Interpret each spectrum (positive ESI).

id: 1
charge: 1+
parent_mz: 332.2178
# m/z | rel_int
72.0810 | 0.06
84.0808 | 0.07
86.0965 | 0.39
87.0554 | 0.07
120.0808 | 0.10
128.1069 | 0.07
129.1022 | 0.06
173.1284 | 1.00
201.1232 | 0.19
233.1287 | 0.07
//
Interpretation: [M+H]+ of C15H29N3O5; a weak lead is Ser-Ile-Leu, CCC(C)C(NC(=O)C(N)CO)C(=O)NC(CC(C)C)C(=O)O or something close to it. Likely class: Carboxylic acids and derivatives. (p = 0.51). RT 2.6 min.
Peak assignments: 72.0810 C4H10N+ | 84.0808 C5H10N+ | 86.0965 C5H12N+ | 87.0554 C3H7N2O+ | 120.0808 C8H10N+ | 128.1069 C7H14NO+ | 129.1022 C6H13N2O+ | 173.1284 C8H17N2O2+ loss of C7H13NO3 | 201.1232 C9H17N2O3+ loss of C6H13NO2 | 233.1287 C13H17N2O2+ loss of C2H13NO3
Chance of each structure for C15H29N3O5 [M+H]+: 0.16 Ser-Ile-Ile, CCC(C)C(NC(=O)C(NC(=O)C(N)CO)C(C)CC)C(=O)O | 0.10 Ser-Ile-Leu, CCC(C)C(NC(=O)C(N)CO)C(=O)NC(CC(C)C)C(=O)O | 0.04 Ser-Leu-Leu, CC(C)CC(NC(=O)C(CC(C)C)NC(=O)C(N)CO)C(=O)O | 0.04 Ser-Leu-Ile, CCC(C)C(NC(=O)C(CC(C)C)NC(=O)C(N)CO)C(=O)O | 0.66 not listed

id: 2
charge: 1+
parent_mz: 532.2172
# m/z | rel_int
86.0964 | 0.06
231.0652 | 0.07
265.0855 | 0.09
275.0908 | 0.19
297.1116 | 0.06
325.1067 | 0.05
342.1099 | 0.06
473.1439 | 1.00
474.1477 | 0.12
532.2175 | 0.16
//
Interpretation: Formula candidates: C27H34NO10+, score 0.76. Assuming C27H34NO10+: peaks explained: 473.1439 C24H25O10+, 325.1067 C19H17O5+, 297.1116 C18H17O4+, 275.0908 C15H15O5+, 265.0855 C17H13O3+, 231.0652 C13H11O4+. Losses from the precursor: C3H9N to 473.1439. RT 2.6 min.

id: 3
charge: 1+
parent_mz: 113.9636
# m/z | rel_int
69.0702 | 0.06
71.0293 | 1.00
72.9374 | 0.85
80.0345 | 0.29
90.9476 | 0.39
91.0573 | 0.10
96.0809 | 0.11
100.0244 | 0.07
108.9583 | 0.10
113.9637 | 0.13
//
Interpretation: Reads as iron adduct ion (FeC2H4NO+). (p = 0.97). RT 2.6 min.

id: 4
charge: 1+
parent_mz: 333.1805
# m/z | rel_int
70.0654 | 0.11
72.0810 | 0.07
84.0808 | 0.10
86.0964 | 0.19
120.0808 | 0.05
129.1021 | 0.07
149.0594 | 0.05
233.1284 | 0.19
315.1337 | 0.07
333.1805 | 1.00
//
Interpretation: Likely formula C18H24N2O4 ([M+H]+, ion C18H25N2O4+). (p = 0.75). RT 2.5 min.
Peak assignments: 70.0654 C4H8N+ | 72.0810 C4H10N+ | 84.0808 C5H10N+ | 86.0964 C5H12N+ | 120.0808 C8H10N+ | 129.1021 C6H13N2O+ | 149.0594 C9H9O2+ loss of C9H16N2O2 | 233.1284 C13H17N2O2+ loss of C5H8O2 | 333.1805 C18H25N2O4+ precursor

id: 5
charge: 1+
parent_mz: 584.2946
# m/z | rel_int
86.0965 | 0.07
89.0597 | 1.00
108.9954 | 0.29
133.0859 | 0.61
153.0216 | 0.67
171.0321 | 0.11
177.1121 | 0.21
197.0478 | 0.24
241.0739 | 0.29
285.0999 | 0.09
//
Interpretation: Low-mass fragments fit 133.0859 C6H13O3+, 89.0597 C4H9O2+, 86.0965 C5H12N+. Possible markers: 133.0859 (polyethylene glycol unit), 89.0597 (polyethylene glycol unit). RT 2.6 min.

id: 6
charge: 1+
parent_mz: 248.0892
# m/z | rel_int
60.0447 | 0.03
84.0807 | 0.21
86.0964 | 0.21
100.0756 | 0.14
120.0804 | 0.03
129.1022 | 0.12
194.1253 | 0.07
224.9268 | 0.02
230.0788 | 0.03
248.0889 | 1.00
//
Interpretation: Likely formula C11H15NO4 ([M+Na]+, ion C11H15NNaO4+). This ion alone may not settle the call. (p = 0.88). RT 2.6 min.
Peak assignments: 60.0447 C2H6NO+ loss of C9H9NaO3 | 84.0807 C5H10N+ loss of C6H5NaO4 | 86.0964 C5H12N+ loss of C6H3NaO4 | 100.0756 C5H10NO+ loss of C6H5NaO3 | 120.0804 C8H10N+ loss of C3H5NaO4 | 230.0788 C11H13NNaO3+ loss of H2O | 248.0889 C11H15NNaO4+ precursor

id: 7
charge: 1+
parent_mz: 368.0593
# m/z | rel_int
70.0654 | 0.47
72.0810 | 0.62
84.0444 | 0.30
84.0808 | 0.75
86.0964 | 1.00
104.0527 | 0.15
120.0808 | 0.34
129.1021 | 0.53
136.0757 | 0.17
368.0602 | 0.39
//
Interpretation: Low-mass fragments fit 136.0757 C8H10NO+, 120.0808 C8H10N+, 86.0964 C5H12N+, 84.0808 C5H10N+, 84.0444 C4H6NO+, 72.0810 C4H10N+, 70.0654 C4H8N+. Possible markers: 136.0757 (tyrosine immonium), 120.0808 (phenylalanine immonium), 86.0964 (leucine or isoleucine immonium). RT 2.5 min.

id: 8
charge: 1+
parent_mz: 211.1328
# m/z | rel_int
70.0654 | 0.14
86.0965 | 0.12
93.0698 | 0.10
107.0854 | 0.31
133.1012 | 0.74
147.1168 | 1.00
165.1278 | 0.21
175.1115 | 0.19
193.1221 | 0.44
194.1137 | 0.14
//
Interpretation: Losses from the precursor: H2O to 193.1221, 2 H2O to 175.1115, CH2O2 to 165.1278, CH2O2 + H2O to 147.1168. Low-mass fragments fit 165.1278 C11H17O+, 147.1168 C11H15+, 133.1012 C10H13+, 107.0854 C8H11+, 93.0698 C7H9+, 86.0965 C5H12N+. RT 2.6 min.

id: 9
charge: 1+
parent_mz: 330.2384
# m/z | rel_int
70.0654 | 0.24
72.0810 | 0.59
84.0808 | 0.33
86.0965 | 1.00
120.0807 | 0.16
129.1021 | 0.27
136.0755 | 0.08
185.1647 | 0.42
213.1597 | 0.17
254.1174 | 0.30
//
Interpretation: Likely formula C16H31N3O4 ([M+H]+, ion C16H32N3O4+). (p = 0.96). RT 2.4 min.
Peak assignments: 70.0654 C4H8N+ | 72.0810 C4H10N+ | 84.0808 C5H10N+ | 86.0965 C5H12N+ | 120.0807 C8H10N+ | 129.1021 C6H13N2O+ | 136.0755 C8H10NO+ loss of C8H22N2O3 | 185.1647 C10H21N2O+ loss of C6H11NO3 | 213.1597 C11H21N2O2+ loss of C5H11NO2
Chance of each structure for C16H31N3O4 [M+H]+: 0.11 Leu-Val-Val, CC(C)CC(N)C(=O)NC(C(=O)NC(C(=O)O)C(C)C)C(C)C | 0.05 Ile-Val-Val, CCC(C)C(N)C(=O)NC(C(=O)NC(C(=O)O)C(C)C)C(C)C | 0.05 Val-Ile-Val, CCC(C)C(NC(=O)C(N)C(C)C)C(=O)NC(C(=O)O)C(C)C | 0.03 Val-Leu-Val, CC(C)CC(NC(=O)C(N)C(C)C)C(=O)NC(C(=O)O)C(C)C | 0.76 not listed

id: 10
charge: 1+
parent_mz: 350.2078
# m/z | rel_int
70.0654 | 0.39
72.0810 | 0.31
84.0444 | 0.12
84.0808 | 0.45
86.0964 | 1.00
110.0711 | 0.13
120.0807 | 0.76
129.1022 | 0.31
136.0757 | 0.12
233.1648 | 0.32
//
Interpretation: [M+H]+ of C18H27N3O4; a weak lead is Phe-Ile-Ala, CCC(C)C(NC(=O)C(N)Cc1ccccc1)C(=O)NC(C)C(=O)O or something close to it. (p = 0.51). RT 2.5 min.
Peak assignments: 70.0654 C4H8N+ | 72.0810 C4H10N+ | 84.0444 C4H6NO+ | 84.0808 C5H10N+ | 86.0964 C5H12N+ | 110.0711 C5H8N3+ | 120.0807 C8H10N+ | 129.1022 C6H13N2O+ | 136.0757 C8H10NO+ | 233.1648 C14H21N2O+ loss of C4H7NO3
Chance of each structure for C18H27N3O4 [M+H]+: 0.06 Phe-Ile-Ala, CCC(C)C(NC(=O)C(N)Cc1ccccc1)C(=O)NC(C)C(=O)O | 0.06 Leu-Phe-Ala, CC(C)CC(N)C(=O)NC(Cc1ccccc1)C(=O)NC(C)C(=O)O | 0.04 Ile-Phe-Ala, CCC(C)C(N)C(=O)NC(Cc1ccccc1)C(=O)NC(C)C(=O)O | 0.03 Phe-Ala-Ile, CCC(C)C(NC(=O)C(C)NC(=O)C(N)Cc1ccccc1)C(=O)O | 0.81 not listed

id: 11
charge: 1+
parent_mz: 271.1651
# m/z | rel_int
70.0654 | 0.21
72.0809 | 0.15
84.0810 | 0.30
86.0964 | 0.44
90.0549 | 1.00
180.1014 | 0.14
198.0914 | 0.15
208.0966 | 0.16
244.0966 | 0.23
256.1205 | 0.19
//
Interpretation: Ion formula probably C13H23N2O4+. (p = 0.61). RT 2.6 min.
Peak assignments: 70.0654 C4H8N+ | 72.0809 C4H10N+ loss of C9H13NO4 | 84.0810 C5H10N+ loss of C8H13NO4 | 86.0964 C5H12N+ loss of C8H11NO4 | 90.0549 C3H8NO2+ loss of C10H15NO2 | 180.1014 C10H14NO2+ loss of C3H9NO2 | 208.0966 C11H14NO3+ loss of C2H9NO

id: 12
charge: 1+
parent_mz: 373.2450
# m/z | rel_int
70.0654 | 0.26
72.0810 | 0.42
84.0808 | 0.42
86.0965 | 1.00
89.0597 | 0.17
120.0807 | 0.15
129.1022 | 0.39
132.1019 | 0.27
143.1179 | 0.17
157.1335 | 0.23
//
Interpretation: Formula candidates: C17H33N4O5+, score 0.64. The first would be C17H32N4O5 as [M+H]+. Assuming C17H33N4O5+: peaks explained: 157.1335 C8H17N2O+, 143.1179 C7H15N2O+, 132.1019 C6H14NO2+, 129.1022 C6H13N2O+, 120.0807 C8H10N+, 86.0965 C5H12N+, 84.0808 C5H10N+, 72.0810 C4H10N+, 70.0654 C4H8N+. RT 2.4 min.

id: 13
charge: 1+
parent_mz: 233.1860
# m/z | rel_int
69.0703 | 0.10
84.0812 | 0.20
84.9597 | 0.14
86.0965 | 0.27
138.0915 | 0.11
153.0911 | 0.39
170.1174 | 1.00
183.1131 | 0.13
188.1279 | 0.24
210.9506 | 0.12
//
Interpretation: Ion formula probably C11H25N2O3+. A better scan would help confirm this. (p = 0.78). RT 2.6 min.
Peak assignments: 69.0703 C5H9+ loss of C6H16N2O3 | 84.0812 C5H10N+ loss of C6H15NO3 | 86.0965 C5H12N+ loss of C6H13NO3 | 138.0915 C8H12NO+ loss of C3H13NO2 | 170.1174 C9H16NO2+ loss of C2H9NO | 188.1279 C9H18NO3+ loss of C2H7N

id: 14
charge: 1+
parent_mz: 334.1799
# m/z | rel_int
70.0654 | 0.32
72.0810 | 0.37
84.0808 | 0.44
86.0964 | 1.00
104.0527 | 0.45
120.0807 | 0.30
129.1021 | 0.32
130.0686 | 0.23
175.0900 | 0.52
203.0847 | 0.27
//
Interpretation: Likely formula C14H27N3O4S ([M+H]+, ion C14H28N3O4S+). A better scan would help confirm this. (p = 0.74). RT 2.5 min.
Peak assignments: 70.0654 C4H8N+ | 72.0810 C4H10N+ | 84.0808 C5H10N+ | 86.0964 C5H12N+ | 104.0527 C4H10NS+ | 120.0807 C8H10N+ | 129.1021 C6H13N2O+ | 130.0686 C6H12NS+ | 175.0900 C7H15N2OS+ loss of C7H13NO3 | 203.0847 C8H15N2O2S+ loss of C6H13NO2
Chance of each structure for C14H27N3O4S [M+H]+: 0.14 Met-Ala-Leu, CSCCC(N)C(=O)NC(C)C(=O)NC(CC(C)C)C(=O)O | 0.86 not listed

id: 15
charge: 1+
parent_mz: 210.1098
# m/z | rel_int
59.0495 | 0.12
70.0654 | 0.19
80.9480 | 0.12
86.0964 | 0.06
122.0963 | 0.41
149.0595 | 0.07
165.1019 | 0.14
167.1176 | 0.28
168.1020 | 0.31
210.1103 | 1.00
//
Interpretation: Low-mass fragments fit 86.0964 C5H12N+, 70.0654 C4H8N+, 59.0495 C3H7O+. Possible markers: 86.0964 (leucine or isoleucine immonium), 70.0654 (proline immonium). RT 2.5 min.

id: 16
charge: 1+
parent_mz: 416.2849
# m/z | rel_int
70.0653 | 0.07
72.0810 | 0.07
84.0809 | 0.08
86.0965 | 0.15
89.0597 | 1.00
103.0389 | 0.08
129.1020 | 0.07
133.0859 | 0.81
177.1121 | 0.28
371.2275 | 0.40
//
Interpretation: Likely formula C18H38O9 ([M+NH4]+, ion C18H42NO9+). (p = 0.82). RT 2.5 min.
Peak assignments: 89.0597 C4H9O2+ | 103.0389 C4H7O3+ | 133.0859 C6H13O3+ | 177.1121 C8H17O4+ | 371.2275 C16H35O9+ loss of C2H7N
Chance of each structure for C18H38O9 [M+NH4]+: 0.41 3,6,9,12,15,18,21,24-octaoxahexacosan-1-ol, CCOCCOCCOCCOCCOCCOCCOCCOCCO | 0.59 not listed

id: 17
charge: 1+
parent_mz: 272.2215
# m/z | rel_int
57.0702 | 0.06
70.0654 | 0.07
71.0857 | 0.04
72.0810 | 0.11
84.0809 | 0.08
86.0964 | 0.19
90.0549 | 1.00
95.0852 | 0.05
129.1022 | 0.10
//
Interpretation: Likely formula C15H29NO3 ([M+H]+, ion C15H30NO3+). (p = 0.99). RT 2.5 min.
Peak assignments: 57.0702 C4H9+ | 70.0654 C4H8N+ | 71.0857 C5H11+ | 72.0810 C4H10N+ | 84.0809 C5H10N+ loss of C10H20O3 | 86.0964 C5H12N+ loss of C10H18O3 | 90.0549 C3H8NO2+ loss of C12H22O | 95.0852 C7H11+ loss of C8H19NO3
Chance of each structure for C15H29NO3 [M+H]+: 0.21 2-(dodecanoylamino)propanoic acid, CCCCCCCCCCCC(=O)NC(C)C(=O)O | 0.05 N-Dodecanoyl-N-methylglycine, CCCCCCCCCCCC(=O)N(C)CC(=O)O | 0.74 not listed

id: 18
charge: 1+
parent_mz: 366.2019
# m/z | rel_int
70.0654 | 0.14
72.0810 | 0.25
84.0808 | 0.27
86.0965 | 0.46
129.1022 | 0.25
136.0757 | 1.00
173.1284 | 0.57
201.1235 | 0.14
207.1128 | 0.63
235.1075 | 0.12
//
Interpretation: [M+H]+ of C18H27N3O5; a weak lead is Thr-Val-Phe, CC(C)C(NC(=O)C(N)C(C)O)C(=O)NC(Cc1ccccc1)C(=O)O or something close to it. (p = 0.57). RT 2.4 min.
Peak assignments: 70.0654 C4H8N+ | 72.0810 C4H10N+ | 84.0808 C5H10N+ | 86.0965 C5H12N+ | 129.1022 C6H13N2O+ | 136.0757 C8H10NO+ | 173.1284 C8H17N2O2+ loss of C10H11NO3 | 201.1235 C9H17N2O3+ loss of C9H11NO2 | 207.1128 C11H15N2O2+ loss of C7H13NO3 | 235.1075 C12H15N2O3+ loss of C6H13NO2
Chance of each structure for C18H27N3O5 [M+H]+: 0.57 Thr-Val-Phe, CC(C)C(NC(=O)C(N)C(C)O)C(=O)NC(Cc1ccccc1)C(=O)O | 0.03 Val-Thr-Phe, CC(C)C(N)C(=O)NC(C(=O)NC(Cc1ccccc1)C(=O)O)C(C)O | 0.40 not listed

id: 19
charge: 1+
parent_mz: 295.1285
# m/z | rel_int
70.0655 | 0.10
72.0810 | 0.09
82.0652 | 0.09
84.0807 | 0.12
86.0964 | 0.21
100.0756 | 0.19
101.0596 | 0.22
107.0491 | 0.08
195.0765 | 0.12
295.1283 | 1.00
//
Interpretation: Ion formula probably C14H19N2O5+. (p = 0.69). RT 2.4 min.
Peak assignments: 70.0655 C4H8N+ | 72.0810 C4H10N+ | 82.0652 C5H8N+ | 84.0807 C5H10N+ | 86.0964 C5H12N+ | 100.0756 C5H10NO+ loss of C9H9NO4 | 101.0596 C5H9O2+ loss of C9H10N2O3 | 107.0491 C7H7O+ loss of C7H12N2O4 | 195.0765 C9H11N2O3+ loss of C5H8O2 | 295.1283 C14H19N2O5+ precursor

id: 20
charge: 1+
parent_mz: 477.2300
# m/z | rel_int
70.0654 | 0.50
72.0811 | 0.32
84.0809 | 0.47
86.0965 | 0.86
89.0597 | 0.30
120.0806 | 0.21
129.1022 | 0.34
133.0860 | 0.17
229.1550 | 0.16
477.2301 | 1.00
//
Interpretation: Low-mass fragments fit 133.0860 C6H13O3+, 129.1022 C6H13N2O+, 120.0806 C8H10N+, 89.0597 C4H9O2+, 86.0965 C5H12N+, 84.0809 C5H10N+, 72.0811 C4H10N+, 70.0654 C4H8N+. Possible markers: 133.0860 (polyethylene glycol unit), 120.0806 (phenylalanine immonium), 89.0597 (polyethylene glycol unit). RT 2.6 min.

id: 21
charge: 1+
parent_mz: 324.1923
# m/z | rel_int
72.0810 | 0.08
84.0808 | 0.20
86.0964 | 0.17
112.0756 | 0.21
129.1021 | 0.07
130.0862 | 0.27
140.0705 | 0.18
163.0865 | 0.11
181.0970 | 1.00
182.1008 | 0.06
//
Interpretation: Ion formula probably C16H26N3O4+. This spectrum alone may not be enough to confirm it. (p = 0.68). RT 2.4 min.
Peak assignments: 72.0810 C4H10N+ | 84.0808 C5H10N+ | 86.0964 C5H12N+ | 112.0756 C6H10NO+ | 129.1021 C6H13N2O+ loss of C10H13NO3 | 130.0862 C6H12NO2+ loss of C10H14N2O2 | 140.0705 C7H10NO2+ loss of C9H16N2O2 | 163.0865 C9H11N2O+ loss of C7H15NO3 | 181.0970 C9H13N2O2+ loss of C7H13NO2

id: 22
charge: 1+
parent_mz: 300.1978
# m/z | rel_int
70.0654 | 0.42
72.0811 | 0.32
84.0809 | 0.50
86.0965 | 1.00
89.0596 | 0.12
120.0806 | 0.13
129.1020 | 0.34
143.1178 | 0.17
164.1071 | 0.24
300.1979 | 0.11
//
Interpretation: Low-mass fragments fit 164.1071 C10H14NO+, 89.0596 C4H9O2+, 86.0965 C5H12N+, 84.0809 C5H10N+, 72.0811 C4H10N+, 70.0654 C4H8N+. Possible markers: 86.0965 (leucine or isoleucine immonium), 84.0809 (lysine or pipecolate immonium), 70.0654 (proline immonium). RT 2.6 min.

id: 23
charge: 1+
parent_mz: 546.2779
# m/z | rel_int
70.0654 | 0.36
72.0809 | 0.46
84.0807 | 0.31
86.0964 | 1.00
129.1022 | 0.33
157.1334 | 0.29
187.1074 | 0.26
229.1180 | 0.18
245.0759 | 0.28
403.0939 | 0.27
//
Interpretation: Ion formula probably C23H40N5O10+. This spectrum alone may not be enough to confirm it. (p = 0.66). RT 2.4 min.
Peak assignments: 70.0654 C4H8N+ | 72.0809 C4H10N+ | 84.0807 C5H10N+ | 86.0964 C5H12N+ | 129.1022 C6H13N2O+ | 157.1334 C8H17N2O+ | 187.1074 C8H15N2O3+ | 229.1180 C10H17N2O4+ | 245.0759 C9H13N2O6+

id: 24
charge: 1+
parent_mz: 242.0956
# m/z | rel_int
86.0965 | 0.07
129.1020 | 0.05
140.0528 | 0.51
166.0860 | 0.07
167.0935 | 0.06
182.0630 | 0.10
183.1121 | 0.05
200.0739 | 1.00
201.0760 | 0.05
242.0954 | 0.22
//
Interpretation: Formula candidates: C10H16N3O2S+, score 0.57. The first would be C10H15N3O2S as [M+H]+. Assuming C10H16N3O2S+: fragments: 200.0739 C9H14NO2S+, 183.1121 C9H15N2O2+, 182.0630 C9H12NOS+, 166.0860 C9H12NO2+, 140.0528 C7H10NS+, 129.1020 C6H13N2O+, 86.0965 C5H12N+. RT 2.4 min.

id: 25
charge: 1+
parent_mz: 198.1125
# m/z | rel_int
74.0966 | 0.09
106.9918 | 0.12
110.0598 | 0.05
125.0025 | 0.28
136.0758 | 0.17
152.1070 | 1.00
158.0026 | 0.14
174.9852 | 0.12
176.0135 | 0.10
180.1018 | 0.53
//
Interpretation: Likely formula C10H15NO3 ([M+H]+, ion C10H16NO3+). (p = 0.80). RT 2.4 min.
Peak assignments: 74.0966 C4H12N+ loss of C6H4O3 | 110.0598 C6H8NO+ loss of C4H8O2 | 136.0758 C8H10NO+ loss of C2H6O2 | 152.1070 C9H14NO+ loss of CH2O2 | 180.1018 C10H14NO2+ loss of H2O

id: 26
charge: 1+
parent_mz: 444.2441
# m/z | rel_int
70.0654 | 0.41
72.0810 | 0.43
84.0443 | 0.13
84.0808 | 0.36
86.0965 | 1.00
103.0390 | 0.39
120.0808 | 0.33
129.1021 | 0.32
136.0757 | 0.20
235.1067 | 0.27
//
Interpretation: Ion formula probably C18H38NO11+. (p = 0.83). RT 2.6 min.
Peak assignments: 103.0390 C4H7O3+

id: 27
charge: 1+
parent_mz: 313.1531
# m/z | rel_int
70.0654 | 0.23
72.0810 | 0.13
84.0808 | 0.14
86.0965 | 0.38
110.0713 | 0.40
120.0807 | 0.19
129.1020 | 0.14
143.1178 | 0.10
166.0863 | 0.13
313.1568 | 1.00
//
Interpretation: Low-mass fragments fit 120.0807 C8H10N+, 110.0713 C5H8N3+, 86.0965 C5H12N+, 84.0808 C5H10N+, 72.0810 C4H10N+, 70.0654 C4H8N+. Possible markers: 120.0807 (phenylalanine immonium), 110.0713 (histidine immonium), 86.0965 (leucine or isoleucine immonium). RT 2.5 min.

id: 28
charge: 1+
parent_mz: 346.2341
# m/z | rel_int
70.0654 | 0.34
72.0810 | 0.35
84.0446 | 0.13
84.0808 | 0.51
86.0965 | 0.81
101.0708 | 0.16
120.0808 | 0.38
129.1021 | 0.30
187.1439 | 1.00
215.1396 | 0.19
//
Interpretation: [M+H]+ of C16H31N3O5; a weak lead is Thr-Leu-Ile, CCC(C)C(NC(=O)C(CC(C)C)NC(=O)C(N)C(C)O)C(=O)O or something close to it. (p = 0.52). RT 2.6 min.
Peak assignments: 70.0654 C4H8N+ | 72.0810 C4H10N+ | 84.0446 C4H6NO+ | 84.0808 C5H10N+ | 86.0965 C5H12N+ | 101.0708 C4H9N2O+ | 120.0808 C8H10N+ | 129.1021 C6H13N2O+ | 187.1439 C9H19N2O2+ loss of C7H13NO3 | 215.1396 C10H19N2O3+ loss of C6H13NO2
Chance of each structure for C16H31N3O5 [M+H]+: 0.18 Thr-Ile-Ile, CCC(C)C(NC(=O)C(NC(=O)C(N)C(C)O)C(C)CC)C(=O)O | 0.05 Thr-Leu-Ile, CCC(C)C(NC(=O)C(CC(C)C)NC(=O)C(N)C(C)O)C(=O)O | 0.04 Thr-Ile-Leu, CCC(C)C(NC(=O)C(N)C(C)O)C(=O)NC(CC(C)C)C(=O)O | 0.73 not listed

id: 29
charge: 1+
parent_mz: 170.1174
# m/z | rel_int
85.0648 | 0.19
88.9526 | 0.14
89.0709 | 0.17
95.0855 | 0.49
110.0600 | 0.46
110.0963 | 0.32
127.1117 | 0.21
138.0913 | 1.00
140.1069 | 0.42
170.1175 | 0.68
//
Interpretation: Likely formula C9H15NO2 ([M+H]+, ion C9H16NO2+). (p = 0.84). RT 2.5 min.
Peak assignments: 85.0648 C5H9O+ loss of C4H7NO | 95.0855 C7H11+ loss of C2H5NO2 | 110.0600 C6H8NO+ loss of C3H8O | 110.0963 C7H12N+ loss of C2H4O2 | 127.1117 C8H15O+ loss of HNCO | 138.0913 C8H12NO+ loss of CH4O | 140.1069 C8H14NO+ loss of CH2O | 170.1175 C9H16NO2+ precursor

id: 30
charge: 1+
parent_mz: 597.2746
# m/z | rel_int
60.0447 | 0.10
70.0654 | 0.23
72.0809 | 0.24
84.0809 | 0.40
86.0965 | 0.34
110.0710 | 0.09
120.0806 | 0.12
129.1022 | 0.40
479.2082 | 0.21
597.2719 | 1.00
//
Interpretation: Low-mass fragments fit 129.1022 C6H13N2O+, 120.0806 C8H10N+, 110.0710 C5H8N3+, 86.0965 C5H12N+, 84.0809 C5H10N+, 72.0809 C4H10N+, 70.0654 C4H8N+, 60.0447 C2H6NO+. Possible markers: 120.0806 (phenylalanine immonium), 110.0710 (histidine immonium), 86.0965 (leucine or isoleucine immonium). RT 2.4 min.

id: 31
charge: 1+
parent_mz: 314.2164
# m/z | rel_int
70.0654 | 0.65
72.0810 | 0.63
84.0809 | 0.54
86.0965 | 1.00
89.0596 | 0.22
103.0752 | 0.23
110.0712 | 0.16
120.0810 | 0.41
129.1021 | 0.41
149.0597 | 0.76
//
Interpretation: Low-mass fragments fit 110.0712 C5H8N3+, 89.0596 C4H9O2+, 86.0965 C5H12N+, 84.0809 C5H10N+, 72.0810 C4H10N+, 70.0654 C4H8N+. Possible markers: 110.0712 (histidine immonium), 89.0596 (polyethylene glycol unit), 86.0965 (leucine or isoleucine immonium). RT 2.5 min.

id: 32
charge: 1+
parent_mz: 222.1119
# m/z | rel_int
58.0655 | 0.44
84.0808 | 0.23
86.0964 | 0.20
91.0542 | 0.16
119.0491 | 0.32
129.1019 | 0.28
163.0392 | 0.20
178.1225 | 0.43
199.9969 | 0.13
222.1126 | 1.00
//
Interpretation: Ion formula probably C12H16NO3+. (p = 0.77). RT 2.5 min.
Peak assignments: 58.0655 C3H8N+ loss of C9H8O3 | 84.0808 C5H10N+ loss of C7H6O3 | 86.0964 C5H12N+ loss of C7H4O3 | 91.0542 C7H7+ loss of C5H9NO3 | 119.0491 C8H7O+ loss of C4H9NO2 | 163.0392 C9H7O3+ loss of C3H9N | 178.1225 C11H16NO+ loss of CO2 | 222.1126 C12H16NO3+ precursor

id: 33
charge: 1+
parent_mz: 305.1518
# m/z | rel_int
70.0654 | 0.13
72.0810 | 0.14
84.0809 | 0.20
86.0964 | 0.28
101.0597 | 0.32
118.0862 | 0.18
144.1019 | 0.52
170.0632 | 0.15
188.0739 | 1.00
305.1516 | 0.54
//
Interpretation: Likely formula C13H24N2O4S ([M+H]+, ion C13H25N2O4S+). A better scan would help confirm this. (p = 0.73). RT 2.4 min.
Peak assignments: 70.0654 C4H8N+ | 72.0810 C4H10N+ | 84.0809 C5H10N+ | 86.0964 C5H12N+ | 101.0597 C5H9O2+ | 118.0862 C5H12NO2+ loss of C8H13NO2S | 144.1019 C7H14NO2+ loss of C6H11NO2S | 170.0632 C8H12NOS+ loss of C5H13NO3 | 188.0739 C8H14NO2S+ loss of C5H11NO2 | 305.1516 C13H25N2O4S+ precursor

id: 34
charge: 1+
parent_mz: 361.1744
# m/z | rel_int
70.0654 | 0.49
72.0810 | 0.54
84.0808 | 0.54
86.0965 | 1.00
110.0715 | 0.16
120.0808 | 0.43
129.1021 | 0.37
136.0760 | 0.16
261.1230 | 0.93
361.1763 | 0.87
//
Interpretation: Formula candidates: C19H25N2O5+, score 0.24. Low-mass fragments fit 136.0760 C8H10NO+, 120.0808 C8H10N+, 86.0965 C5H12N+, 84.0808 C5H10N+, 72.0810 C4H10N+, 70.0654 C4H8N+. Possible markers: 136.0760 (tyrosine immonium), 120.0808 (phenylalanine immonium), 86.0965 (leucine or isoleucine immonium). RT 2.6 min.

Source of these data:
Organism: Homo sapiens
Instrument: Q Exactive
Preparation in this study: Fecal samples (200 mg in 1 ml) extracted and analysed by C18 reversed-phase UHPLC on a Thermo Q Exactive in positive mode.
Treatment: stored in buffer
Method: C18 RP UHPLC positive, Q Exactive
Material: stool
Title: Neurogerm Core buffer-stored samples.
MassIVE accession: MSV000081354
